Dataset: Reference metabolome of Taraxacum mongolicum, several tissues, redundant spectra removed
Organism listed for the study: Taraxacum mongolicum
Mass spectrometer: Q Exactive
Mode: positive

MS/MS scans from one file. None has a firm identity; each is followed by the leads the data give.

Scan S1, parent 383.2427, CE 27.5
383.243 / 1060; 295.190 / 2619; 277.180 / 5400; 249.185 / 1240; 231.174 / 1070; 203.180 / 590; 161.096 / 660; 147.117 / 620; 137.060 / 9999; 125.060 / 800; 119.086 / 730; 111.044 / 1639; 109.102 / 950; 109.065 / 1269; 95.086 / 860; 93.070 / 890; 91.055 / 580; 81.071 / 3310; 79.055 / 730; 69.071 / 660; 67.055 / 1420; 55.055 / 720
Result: Assigned ions: 277.180 C17H25O3+, 137.060 C8H9O2+. C21H35O6+; most likely C21H34O6 as [M+H]+. No structure assigned. Confidence 0.80.

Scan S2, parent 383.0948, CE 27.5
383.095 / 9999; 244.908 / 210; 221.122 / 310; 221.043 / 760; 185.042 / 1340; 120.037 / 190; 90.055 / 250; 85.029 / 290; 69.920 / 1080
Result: C15H20NaO10+; most likely C15H20O10 as [M+Na]+. No structure assigned. Confidence 0.87.
Candidates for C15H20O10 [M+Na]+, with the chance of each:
  Glucosyringic acid, COc1cc(C(=O)O)cc(OC)c1OC1OC(CO)C(O)C(O)C1O (0.11)
  Benzoic acid + 1O, 2MeO, O-Hex, COc1cc(C(=O)OC2OC(CO)C(O)C(O)C2O)cc(OC)c1O (0.07)
  COc1cc(C(=O)OC2OC(CO)C(O)C(O)C2O)cc(O)c1OC (0.05)
  COc1cc(C(=O)O)cc(CO)c1OC1OC(CO)C(O)C(O)C1O (0.05)
  COc1cc(OC)c(OC2OC(CO)C(O)C(O)C2O)c(C(=O)O)c1 (0.04)
  other (0.68)

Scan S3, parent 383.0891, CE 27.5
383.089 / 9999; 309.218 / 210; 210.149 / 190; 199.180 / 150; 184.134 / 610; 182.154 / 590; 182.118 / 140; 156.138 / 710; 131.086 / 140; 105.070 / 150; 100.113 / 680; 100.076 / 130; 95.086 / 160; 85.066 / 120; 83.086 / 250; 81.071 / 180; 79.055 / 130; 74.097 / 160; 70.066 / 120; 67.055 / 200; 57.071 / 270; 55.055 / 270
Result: By mass alone: 156.138 C9H18NO+, 131.086 C10H11+, 105.070 C8H9+, 100.113 C6H14N+, 95.086 C7H11+, 83.086 C6H11+, 79.055 C6H7+, 74.097 C4H12N+.

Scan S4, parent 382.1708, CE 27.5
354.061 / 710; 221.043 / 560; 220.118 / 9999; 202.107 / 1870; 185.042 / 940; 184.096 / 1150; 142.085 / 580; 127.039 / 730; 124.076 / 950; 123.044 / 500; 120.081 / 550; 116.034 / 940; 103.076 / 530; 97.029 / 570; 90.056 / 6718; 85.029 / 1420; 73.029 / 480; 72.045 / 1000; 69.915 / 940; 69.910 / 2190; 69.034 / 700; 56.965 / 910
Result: Assigned ions: 220.118 C9H18NO5+, 202.107 C9H16NO4+, 184.096 C9H14NO3+, 90.056 C3H8NO2+, 85.029 C4H5O2+, 72.045 C3H6NO+. Tentatively CC(C)(COC1OC(CO)C(O)C(O)C1O)C(O)C(=O)NCCC(=O)O or a related isomer (C15H27NO10, [M+H]+). Likely class: Fatty Acyls. Confidence 0.65.
Candidates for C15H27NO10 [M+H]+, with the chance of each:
  CC(C)(COC1OC(CO)C(O)C(O)C1O)C(O)C(=O)NCCC(=O)O (0.22)
  other (0.78)

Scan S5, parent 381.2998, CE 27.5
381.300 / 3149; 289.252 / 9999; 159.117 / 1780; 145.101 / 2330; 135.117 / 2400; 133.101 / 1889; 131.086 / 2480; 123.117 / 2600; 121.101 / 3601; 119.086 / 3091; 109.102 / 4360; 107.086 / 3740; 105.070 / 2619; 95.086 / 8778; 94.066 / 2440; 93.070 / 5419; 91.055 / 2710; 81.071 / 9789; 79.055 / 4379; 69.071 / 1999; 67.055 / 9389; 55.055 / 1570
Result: C23H41O4+; most likely C23H40O4 as [M+H]+. No structure assigned. Confidence 0.95.

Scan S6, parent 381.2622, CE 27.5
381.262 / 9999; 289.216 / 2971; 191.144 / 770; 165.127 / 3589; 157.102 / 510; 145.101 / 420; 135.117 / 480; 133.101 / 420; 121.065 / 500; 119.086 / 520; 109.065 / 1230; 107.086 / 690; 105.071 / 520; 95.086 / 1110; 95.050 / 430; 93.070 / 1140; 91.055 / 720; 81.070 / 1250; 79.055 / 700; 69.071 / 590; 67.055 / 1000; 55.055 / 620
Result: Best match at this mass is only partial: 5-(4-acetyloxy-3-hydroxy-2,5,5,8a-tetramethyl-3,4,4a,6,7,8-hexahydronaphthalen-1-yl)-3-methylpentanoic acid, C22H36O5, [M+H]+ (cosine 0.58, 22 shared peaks). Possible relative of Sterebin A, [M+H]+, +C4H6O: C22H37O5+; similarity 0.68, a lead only. By mass alone: 165.127 C11H17O+, 109.065 C7H9O+, 107.086 C8H11+, 95.086 C7H11+, 93.070 C7H9+, 91.055 C7H7+, 81.070 C6H9+, 79.055 C6H7+.

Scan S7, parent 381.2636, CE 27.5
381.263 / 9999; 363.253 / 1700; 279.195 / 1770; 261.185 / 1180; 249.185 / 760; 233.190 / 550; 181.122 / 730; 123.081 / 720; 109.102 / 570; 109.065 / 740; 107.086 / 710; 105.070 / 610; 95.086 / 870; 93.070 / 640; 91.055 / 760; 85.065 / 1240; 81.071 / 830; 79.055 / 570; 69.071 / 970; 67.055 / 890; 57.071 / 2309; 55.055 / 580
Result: Peaks explained: 261.185 C17H25O2+, 85.065 C5H9O+, 69.071 C5H9+, 57.071 C4H9+. C22H37O5+; most likely C22H36O5 as [M+H]+. No structure assigned. Confidence 0.90.

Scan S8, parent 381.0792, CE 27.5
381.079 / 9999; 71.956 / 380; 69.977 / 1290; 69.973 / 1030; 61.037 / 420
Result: Likely inorganic or metal-containing ion. Confidence 0.65.
